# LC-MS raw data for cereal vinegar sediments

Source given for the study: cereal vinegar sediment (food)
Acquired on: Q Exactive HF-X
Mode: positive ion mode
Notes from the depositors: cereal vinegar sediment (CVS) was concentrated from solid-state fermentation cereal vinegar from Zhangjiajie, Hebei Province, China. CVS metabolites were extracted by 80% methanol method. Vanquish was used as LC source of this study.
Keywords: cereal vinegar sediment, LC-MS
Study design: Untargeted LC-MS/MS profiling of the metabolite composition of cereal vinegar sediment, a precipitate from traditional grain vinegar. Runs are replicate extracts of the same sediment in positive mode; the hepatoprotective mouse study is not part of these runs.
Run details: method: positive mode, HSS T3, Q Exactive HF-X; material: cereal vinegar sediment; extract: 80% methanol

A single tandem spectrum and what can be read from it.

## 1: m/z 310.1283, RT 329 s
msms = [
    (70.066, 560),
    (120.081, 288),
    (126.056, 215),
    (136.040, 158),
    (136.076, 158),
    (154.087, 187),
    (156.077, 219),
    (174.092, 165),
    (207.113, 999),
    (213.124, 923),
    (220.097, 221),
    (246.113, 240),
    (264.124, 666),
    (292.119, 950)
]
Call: Neutral losses: H2O to 292.119, CH2O2 to 264.124, CH2O2 + H2O to 246.113. Small ions: 156.077 C6H10N3O2+, 154.087 C8H12NO2+, 136.076 C8H10NO+, 126.056 C6H8NO2+, 120.081 C8H10N+, 70.066 C4H8N+. Possible markers: 136.076 (tyrosine immonium), 120.081 (phenylalanine immonium), 70.066 (proline immonium).
